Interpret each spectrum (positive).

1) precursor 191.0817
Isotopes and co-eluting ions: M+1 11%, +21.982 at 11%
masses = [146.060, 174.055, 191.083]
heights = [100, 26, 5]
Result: Ion C10H11N2O2+, likely [M+H]+ of C10H10N2O2; structure open. Class: Indoles and derivatives. (p = 0.88). RT = 111 s Energy setting: 30.
Peak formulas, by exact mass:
191.083 C10H11N2O2+ (precursor)
174.055 C10H8NO2+
146.060 C9H8NO+
Candidates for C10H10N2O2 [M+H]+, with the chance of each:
2-(5-hydroxy-1H-indol-3-yl)acetamide, NC(=O)Cc1c[nH]c2ccc(O)cc12 (0.12)
not listed (0.88)

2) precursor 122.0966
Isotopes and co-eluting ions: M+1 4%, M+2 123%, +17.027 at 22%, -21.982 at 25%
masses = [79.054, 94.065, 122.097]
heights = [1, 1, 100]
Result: Ion C8H12N+, likely [M+H]+ of C8H11N; structure open. A better scan would help confirm this. (p = 0.79). RT = 112 s Energy setting: 30.
Peak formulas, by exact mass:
122.097 C8H12N+ (precursor)
94.065 C6H8N+
79.054 C6H7+
Candidates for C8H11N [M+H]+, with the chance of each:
5-Ethyl-2-methylpyridine, CCc1ccc(C)nc1 (0.32)
4-ethylaniline, CCc1ccc(N)cc1 (0.07)
2-Ethyl-5-methylpyridine, CCc1ccc(C)cn1 (0.05)
not listed (0.56)

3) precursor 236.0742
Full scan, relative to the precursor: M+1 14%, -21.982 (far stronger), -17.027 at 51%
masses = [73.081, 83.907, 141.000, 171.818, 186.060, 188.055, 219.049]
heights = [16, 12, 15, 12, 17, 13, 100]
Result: Composition C12H14NO2S+; not identified further. A better scan would help confirm this. RT = 113 s Energy setting: 30.

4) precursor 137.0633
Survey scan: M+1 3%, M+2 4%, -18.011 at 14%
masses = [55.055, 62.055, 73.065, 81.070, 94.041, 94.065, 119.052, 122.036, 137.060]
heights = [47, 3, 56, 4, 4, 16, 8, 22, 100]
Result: Mass differences fit H2O to 119.052. By mass alone: 73.065 C4H9O+. No formula scored well. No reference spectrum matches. RT = 115 s Energy setting: 30.

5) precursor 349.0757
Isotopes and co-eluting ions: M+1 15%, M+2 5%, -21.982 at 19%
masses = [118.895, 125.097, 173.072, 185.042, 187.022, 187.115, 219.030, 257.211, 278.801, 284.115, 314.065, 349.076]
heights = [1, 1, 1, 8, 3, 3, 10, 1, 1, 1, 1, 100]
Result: Ion C12H22NaO6S2+, likely [M+Na]+ of C12H22O6S2; structure open. Another ion of the same compound would help confirm this. (p = 0.83). RT = 115 s Energy setting: 30.
Peak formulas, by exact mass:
349.076 C12H22NaO6S2+ (precursor)
219.030 C6H12NaO5S+
187.115 C10H19OS+
187.022 C6H12NaOS2+
125.097 C8H13O+

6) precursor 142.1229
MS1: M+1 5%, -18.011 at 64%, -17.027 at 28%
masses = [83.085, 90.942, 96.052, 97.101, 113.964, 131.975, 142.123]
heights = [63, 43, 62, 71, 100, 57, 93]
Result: Composition C8H16NO+; not identified further. A better scan would help confirm this. RT = 115 s Energy setting: 30.

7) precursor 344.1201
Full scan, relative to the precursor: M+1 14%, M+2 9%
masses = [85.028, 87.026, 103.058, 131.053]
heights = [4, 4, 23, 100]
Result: Ion C12H26NO6S2+, likely [M+NH4]+ of C12H22O6S2; structure open. (p = 0.89). RT = 116 s Energy setting: 30.
Peak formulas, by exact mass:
131.053 C6H11OS+
103.058 C5H11S+
85.028 C4H5O2+
Candidates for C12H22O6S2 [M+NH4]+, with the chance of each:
CSCCCCC(=O)SC1OC(CO)C(O)C(O)C1O (in silico) (0.21)
not listed (0.79)

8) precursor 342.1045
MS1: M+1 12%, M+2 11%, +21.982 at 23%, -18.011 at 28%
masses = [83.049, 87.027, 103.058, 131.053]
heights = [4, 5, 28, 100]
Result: Formula candidates: C12H24NO6S2+ (100% of fragment height). The first would be C12H23NO6S2 as [M+H]+. Under C12H24NO6S2+: fragment formulas: 131.053 C6H11OS+, 103.058 C5H11S+, 87.027 C4H7S+. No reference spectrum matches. RT = 116 s Energy setting: 30.

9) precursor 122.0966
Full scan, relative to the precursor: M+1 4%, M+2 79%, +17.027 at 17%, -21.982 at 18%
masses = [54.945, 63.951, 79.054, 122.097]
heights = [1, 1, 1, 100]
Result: Composition C8H12N+; not identified further. RT = 116 s Energy setting: 30.

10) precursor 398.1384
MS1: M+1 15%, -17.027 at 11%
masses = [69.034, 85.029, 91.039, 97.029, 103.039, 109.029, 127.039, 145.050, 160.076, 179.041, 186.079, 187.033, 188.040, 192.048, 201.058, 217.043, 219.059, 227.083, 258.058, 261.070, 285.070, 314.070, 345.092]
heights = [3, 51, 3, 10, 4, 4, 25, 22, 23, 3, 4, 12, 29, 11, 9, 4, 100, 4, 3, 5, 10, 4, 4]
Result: Ion C17H24N3O6S+, likely [M+NH4]+ of C17H20N2O6S; structure open. A better scan would help confirm this. (p = 0.76). RT = 117 s Energy setting: 30.
Peak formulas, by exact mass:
345.092 C17H17N2O4S+
285.070 C15H13N2O2S+
261.070 C13H13N2O2S+
219.059 C11H11N2OS+
201.058 C9H13O3S+
192.048 C10H10NOS+
188.040 C10H8N2S+•
187.033 C10H7N2S+
160.076 C10H10NO+
145.050 C6H9O4+
127.039 C6H7O3+
109.029 C6H5O2+
103.039 C4H7O3+
97.029 C5H5O2+
85.029 C4H5O2+

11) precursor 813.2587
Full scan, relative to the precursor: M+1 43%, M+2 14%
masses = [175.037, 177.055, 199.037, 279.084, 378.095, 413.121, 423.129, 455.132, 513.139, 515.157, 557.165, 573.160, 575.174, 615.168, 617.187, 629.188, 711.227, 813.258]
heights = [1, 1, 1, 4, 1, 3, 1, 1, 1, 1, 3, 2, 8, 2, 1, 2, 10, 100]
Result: Ion C38H46NaO18+, likely [M+Na]+ of C38H46O18; structure open. Another ion of the same compound would help confirm this. (p = 0.89). RT = 117 s Energy setting: 30.
Peak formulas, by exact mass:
813.258 C38H46NaO18+ (precursor)
711.227 C34H40NaO15+
629.188 C31H33O14+
617.187 C30H33O14+
615.168 C28H32NaO14+
575.174 C26H32NaO13+
515.157 C17H32NaO16+
513.139 C26H25O11+
455.132 C22H24NaO9+
423.129 C20H23O10+
413.121 C20H22NaO8+
279.084 C12H16NaO6+
199.037 C10H8NaO3+
177.055 C10H9O3+
175.037 C8H8NaO3+

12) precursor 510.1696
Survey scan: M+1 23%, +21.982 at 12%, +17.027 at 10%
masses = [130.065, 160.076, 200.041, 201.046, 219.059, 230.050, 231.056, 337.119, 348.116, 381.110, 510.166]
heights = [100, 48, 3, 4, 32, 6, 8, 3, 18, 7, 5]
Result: Tentative composition C26H28N3O6S+. (p = 0.57). RT = 117 s Energy setting: 30.
Peak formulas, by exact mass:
510.166 C26H28N3O6S+ (precursor)
348.116 C20H18N3OS+
219.059 C11H11N2OS+
160.076 C10H10NO+
130.065 C9H8N+

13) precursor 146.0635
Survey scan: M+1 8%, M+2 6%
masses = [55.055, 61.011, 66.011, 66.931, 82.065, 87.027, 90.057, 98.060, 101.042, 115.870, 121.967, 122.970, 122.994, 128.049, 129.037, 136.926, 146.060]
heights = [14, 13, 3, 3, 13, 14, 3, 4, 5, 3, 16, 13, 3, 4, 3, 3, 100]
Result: Mass differences fit NH3 to 129.037, CH3NO to 101.042, CH4S to 98.060. By mass alone: 98.060 C5H8NO+, 82.065 C5H8N+, 55.055 C4H7+. No formula scored well. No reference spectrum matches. RT = 118 s Energy setting: 30.

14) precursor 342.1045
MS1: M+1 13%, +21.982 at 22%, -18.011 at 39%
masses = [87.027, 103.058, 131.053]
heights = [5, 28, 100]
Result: Formula candidates: C12H24NO6S2+ (91% of fragment height). The first would be C12H23NO6S2 as [M+H]+. Under C12H24NO6S2+: fragment formulas: 131.053 C6H11OS+, 103.058 C5H11S+, 87.027 C4H7S+. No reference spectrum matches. RT = 119 s Energy setting: 30.

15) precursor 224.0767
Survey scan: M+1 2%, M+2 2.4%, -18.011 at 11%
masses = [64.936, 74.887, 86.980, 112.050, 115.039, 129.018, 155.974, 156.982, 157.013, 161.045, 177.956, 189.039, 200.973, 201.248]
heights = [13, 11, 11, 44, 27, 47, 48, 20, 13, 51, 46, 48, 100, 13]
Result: Ion C7H14NO7+, likely [M+NH4]+ of C7H10O7; structure open. RT = 120 s Energy setting: 30.

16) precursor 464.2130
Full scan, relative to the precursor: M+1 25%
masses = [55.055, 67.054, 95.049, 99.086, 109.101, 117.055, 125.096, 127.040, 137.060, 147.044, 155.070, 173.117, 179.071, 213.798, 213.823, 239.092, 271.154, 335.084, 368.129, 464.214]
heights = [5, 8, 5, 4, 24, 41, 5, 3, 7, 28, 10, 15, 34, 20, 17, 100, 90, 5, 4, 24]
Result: Tentative composition C20H34NO11+. (p = 0.66). RT = 121 s Energy setting: 30.
Peak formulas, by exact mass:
464.214 C20H34NO11+ (precursor)
271.154 C14H23O5+
239.092 C12H15O5+
179.071 C10H11O3+
173.117 C9H17O3+
155.070 C8H11O3+
147.044 C9H7O2+
137.060 C8H9O2+
125.096 C8H13O+
117.055 C5H9O3+
109.101 C8H13+
95.049 C6H7O+
67.054 C5H7+
55.055 C4H7+

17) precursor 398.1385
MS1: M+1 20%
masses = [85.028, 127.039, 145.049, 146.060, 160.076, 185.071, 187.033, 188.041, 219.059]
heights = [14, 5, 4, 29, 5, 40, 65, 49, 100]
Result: Ion C17H24N3O6S+, likely [M+NH4]+ of C17H20N2O6S; structure open. (p = 0.81). RT = 121 s Energy setting: 30.
Peak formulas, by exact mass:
219.059 C11H11N2OS+
188.041 C10H8N2S+•
187.033 C10H7N2S+
185.071 C11H9N2O+
160.076 C10H10NO+
146.060 C9H8NO+
145.049 C6H9O4+
127.039 C6H7O3+
85.028 C4H5O2+

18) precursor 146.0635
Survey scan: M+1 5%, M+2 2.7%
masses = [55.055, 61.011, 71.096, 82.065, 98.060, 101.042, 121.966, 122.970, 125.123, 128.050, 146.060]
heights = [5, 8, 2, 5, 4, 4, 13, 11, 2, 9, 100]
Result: Mass differences fit CH3NO to 101.042, CH4S to 98.060. By mass alone: 98.060 C5H8NO+, 82.065 C5H8N+, 55.055 C4H7+. No formula scored well. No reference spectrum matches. RT = 122 s Energy setting: 30.

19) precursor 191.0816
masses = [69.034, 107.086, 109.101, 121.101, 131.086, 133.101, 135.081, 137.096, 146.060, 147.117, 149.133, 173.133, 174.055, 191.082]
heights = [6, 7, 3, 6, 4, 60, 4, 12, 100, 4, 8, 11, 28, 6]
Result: Ion C10H11N2O2+, likely [M+H]+ of C10H10N2O2; structure open. (p = 0.88) The spectrum may be mixed. RT = 123 s Energy setting: 30.
Peak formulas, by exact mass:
191.082 C10H11N2O2+ (precursor)
174.055 C10H8NO2+
146.060 C9H8NO+
107.086 C8H11+
69.034 C4H5O+

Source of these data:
Species: Arabidopsis thaliana
Instrument: Thermo Q Exactive HF hybrid Orbitrap
Material: plant tissue
Method: HILIC amide, positive mode
Project: Arabidopsis Nit1 knockout metabolomics
Repository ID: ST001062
